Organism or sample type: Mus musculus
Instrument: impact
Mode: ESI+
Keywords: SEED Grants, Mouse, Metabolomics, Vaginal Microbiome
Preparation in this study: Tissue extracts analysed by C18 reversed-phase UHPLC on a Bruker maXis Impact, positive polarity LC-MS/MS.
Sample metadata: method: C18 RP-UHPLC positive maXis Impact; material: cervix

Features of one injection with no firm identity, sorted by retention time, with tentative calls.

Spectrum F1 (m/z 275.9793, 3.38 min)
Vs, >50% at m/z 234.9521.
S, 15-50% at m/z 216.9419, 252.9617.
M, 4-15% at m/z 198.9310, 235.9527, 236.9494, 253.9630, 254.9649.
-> Reads as inorganic or metal-containing ion.

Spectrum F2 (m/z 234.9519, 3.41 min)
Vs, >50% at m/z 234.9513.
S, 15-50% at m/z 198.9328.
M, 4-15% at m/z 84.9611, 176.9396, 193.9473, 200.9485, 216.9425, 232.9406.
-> Reads as inorganic or metal-containing ion.

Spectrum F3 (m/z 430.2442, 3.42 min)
Vs, >50% at m/z 216.1235 [C10H18NO4+].
S, 15-50% at m/z 123.1174 [C9H15+], 159.0655 [C7H11O4+].
M, 4-15% at m/z 81.0707 [C6H9+], 84.0802 [C5H10N+ tetrahydropyridinium (piperidine type)], 99.0447 [C5H7O2+], 102.0919 [C5H12NO+], 115.0397 [C5H7O3+], 202.1076 [C9H16NO4+], 217.1265, 242.1384 [C12H20NO4+ loss of C9H16O4], 430.2434 [C21H36NO8+ precursor].
-> Likely COC(=O)CCC(=O)OCCN1C(C)(C)CC(OC(=O)CCC(=O)OC)CC1(C)C (C21H35NO8, [M+H]+).
Candidates for C21H35NO8 [M+H]+, with the chance of each: 0.78 COC(=O)CCC(=O)OCCN1C(C)(C)CC(OC(=O)CCC(=O)OC)CC1(C)C | 0.22 none of these

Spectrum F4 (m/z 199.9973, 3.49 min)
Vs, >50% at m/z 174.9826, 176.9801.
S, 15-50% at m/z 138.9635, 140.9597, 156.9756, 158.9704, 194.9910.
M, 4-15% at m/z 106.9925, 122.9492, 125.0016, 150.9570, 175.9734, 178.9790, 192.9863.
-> Reads as inorganic or metal-containing ion.

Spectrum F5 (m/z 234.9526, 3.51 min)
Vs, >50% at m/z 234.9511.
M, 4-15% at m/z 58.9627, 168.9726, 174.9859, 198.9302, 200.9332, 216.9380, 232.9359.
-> Reads as inorganic or metal-containing ion.

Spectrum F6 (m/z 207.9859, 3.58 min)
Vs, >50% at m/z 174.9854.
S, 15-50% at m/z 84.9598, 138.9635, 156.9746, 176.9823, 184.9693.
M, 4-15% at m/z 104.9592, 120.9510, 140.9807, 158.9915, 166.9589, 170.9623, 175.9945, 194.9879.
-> Reads as inorganic or metal-containing ion.

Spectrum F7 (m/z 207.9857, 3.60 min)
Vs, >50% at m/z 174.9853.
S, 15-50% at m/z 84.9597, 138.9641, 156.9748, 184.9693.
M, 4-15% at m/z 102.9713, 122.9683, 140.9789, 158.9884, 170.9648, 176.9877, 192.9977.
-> Reads as inorganic or metal-containing ion.

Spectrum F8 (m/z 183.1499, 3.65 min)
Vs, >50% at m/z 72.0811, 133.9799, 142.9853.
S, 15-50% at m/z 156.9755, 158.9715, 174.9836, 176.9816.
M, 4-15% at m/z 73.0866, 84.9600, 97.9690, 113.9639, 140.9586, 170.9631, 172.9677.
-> Ion formula probably C10H19N2O+. Some main peaks are unassigned, so the spectrum may be mixed.

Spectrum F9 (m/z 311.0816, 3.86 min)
Vs, >50% at m/z 156.0773 [C6H10N3O2+ loss of C6H5NO2S].
S, 15-50% at m/z 92.0497 [C6H6N+], 108.0445 [C6H6NO+], 156.0119 [C6H6NO2S+ loss of C6H9N3O2].
M, 4-15% at m/z 127.0503 [C5H7N2O2+ loss of C7H8N2O2S], 154.0615 [C6H8N3O2+ loss of C6H7NO2S], 155.0695, 157.0802, 173.0590, 218.0236 [C6H8N3O4S+ loss of C6H7N], 230.0802, 245.1035 [C12H13N4O2+ loss of H2O2S], 311.0815 [C12H15N4O4S+ precursor].
-> Likely Sulfadimethoxine, COc1cc(NS(=O)(=O)c2ccc(N)cc2)nc(OC)n1 (C12H14N4O4S, [M+H]+).
Candidates for C12H14N4O4S [M+H]+, with the chance of each: 0.79 Sulfadimethoxine, COc1cc(NS(=O)(=O)c2ccc(N)cc2)nc(OC)n1 | 0.09 sulphamoprine, COc1cc(OC)nc(NS(=O)(=O)c2ccc(N)cc2)n1 | 0.05 Sulfadoxine, COc1ncnc(NS(=O)(=O)c2ccc(N)cc2)c1OC | 0.07 none of these

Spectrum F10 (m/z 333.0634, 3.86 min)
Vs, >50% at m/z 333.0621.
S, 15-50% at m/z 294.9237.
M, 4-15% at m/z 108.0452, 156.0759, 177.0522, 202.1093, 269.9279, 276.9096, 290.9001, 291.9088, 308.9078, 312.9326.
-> Composition C12H14N4NaO4S+; not identified further. A better scan would help confirm this.

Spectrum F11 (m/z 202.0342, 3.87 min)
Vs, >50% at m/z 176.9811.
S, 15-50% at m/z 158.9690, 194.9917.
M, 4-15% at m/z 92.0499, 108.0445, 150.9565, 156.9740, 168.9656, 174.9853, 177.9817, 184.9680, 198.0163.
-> Reads as inorganic or metal-containing ion.

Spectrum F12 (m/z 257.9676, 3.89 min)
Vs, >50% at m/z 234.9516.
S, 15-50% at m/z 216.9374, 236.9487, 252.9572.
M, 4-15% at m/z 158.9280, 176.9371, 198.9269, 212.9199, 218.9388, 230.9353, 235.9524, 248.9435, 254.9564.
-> Reads as inorganic or metal-containing ion.

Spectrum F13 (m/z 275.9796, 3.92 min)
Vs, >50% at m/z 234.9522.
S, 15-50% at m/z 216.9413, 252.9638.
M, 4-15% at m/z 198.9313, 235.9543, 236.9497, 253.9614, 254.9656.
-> Reads as inorganic or metal-containing ion.

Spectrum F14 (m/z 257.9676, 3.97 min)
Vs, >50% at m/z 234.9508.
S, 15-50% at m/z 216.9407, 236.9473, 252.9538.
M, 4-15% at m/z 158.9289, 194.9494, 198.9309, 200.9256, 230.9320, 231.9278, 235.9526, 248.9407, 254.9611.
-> Reads as inorganic or metal-containing ion.

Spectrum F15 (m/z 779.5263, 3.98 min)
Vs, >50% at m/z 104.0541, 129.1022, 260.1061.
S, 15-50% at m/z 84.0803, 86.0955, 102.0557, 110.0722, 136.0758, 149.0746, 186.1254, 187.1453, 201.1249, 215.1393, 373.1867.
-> Low-mass fragments fit 102.0557 C4H8NO2+, 84.0803 C5H10N+. Formula: undetermined. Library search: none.
